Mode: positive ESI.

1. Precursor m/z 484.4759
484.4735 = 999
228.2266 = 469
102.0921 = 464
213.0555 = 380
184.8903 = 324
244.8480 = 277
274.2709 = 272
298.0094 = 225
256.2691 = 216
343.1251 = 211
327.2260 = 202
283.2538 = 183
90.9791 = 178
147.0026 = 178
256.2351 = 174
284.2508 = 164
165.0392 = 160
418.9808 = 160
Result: Tentative composition C30H62NO3+. A better scan would help confirm this. Much of the strong signal is not assigned to this ion. Retention time: 6.6 min.

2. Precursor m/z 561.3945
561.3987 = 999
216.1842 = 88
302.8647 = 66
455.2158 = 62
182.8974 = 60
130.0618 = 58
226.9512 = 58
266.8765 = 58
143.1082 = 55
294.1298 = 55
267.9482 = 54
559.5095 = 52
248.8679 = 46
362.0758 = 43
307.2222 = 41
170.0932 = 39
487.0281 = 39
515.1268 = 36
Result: Tentative composition C28H58NaO9+. A better scan would help confirm this. Retention time: 6.6 min.

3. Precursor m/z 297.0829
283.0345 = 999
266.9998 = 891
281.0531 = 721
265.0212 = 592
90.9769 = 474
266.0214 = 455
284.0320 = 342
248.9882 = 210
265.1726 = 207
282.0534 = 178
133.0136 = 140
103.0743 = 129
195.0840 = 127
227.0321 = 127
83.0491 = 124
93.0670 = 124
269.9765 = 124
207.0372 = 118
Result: Likely siloxane background ion. A better scan would help confirm this. Retention time: 6.6 min.

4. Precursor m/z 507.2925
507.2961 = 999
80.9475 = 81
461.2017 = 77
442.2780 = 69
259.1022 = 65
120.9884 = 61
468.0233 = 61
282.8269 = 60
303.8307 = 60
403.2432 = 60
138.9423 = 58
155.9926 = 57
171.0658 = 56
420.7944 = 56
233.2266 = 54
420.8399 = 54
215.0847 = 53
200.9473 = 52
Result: Tentative composition C26H44NaO8+. A better scan would help confirm this. Retention time: 6.5 min.

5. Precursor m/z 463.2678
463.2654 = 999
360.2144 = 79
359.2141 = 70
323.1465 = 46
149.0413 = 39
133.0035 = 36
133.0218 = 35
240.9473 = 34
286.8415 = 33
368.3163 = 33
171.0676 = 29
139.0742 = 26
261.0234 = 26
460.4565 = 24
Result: Tentative composition C24H40NaO7+. A better scan would help confirm this. Retention time: 6.5 min.

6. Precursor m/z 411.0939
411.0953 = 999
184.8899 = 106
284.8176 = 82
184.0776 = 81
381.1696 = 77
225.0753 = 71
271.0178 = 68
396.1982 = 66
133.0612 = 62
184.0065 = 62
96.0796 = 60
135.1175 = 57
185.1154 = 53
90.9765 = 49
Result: Tentative composition C20H15F3N2NaO3+. This ion alone may not settle the call. Retention time: 6.5 min.

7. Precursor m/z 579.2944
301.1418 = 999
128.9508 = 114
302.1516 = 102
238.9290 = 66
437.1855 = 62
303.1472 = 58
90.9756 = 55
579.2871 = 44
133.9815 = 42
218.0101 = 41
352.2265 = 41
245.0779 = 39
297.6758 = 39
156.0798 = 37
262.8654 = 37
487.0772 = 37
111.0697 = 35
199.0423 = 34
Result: Tentative composition C32H44NaO8+. A better scan would help confirm this. Retention time: 6.5 min.
Fragment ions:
- m/z 302.1516 C18H22O4+•
- m/z 579.2871 C32H44NaO8+ (precursor)

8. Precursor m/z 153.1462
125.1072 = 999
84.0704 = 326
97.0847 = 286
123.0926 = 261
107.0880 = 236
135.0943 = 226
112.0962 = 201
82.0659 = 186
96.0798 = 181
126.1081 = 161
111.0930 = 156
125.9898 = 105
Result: Losses from the precursor: C4H8 to 97.0847. No confident formula. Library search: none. Retention time: 6.5 min.

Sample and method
Mass spectrometer: maXis
Run type: blank
Method: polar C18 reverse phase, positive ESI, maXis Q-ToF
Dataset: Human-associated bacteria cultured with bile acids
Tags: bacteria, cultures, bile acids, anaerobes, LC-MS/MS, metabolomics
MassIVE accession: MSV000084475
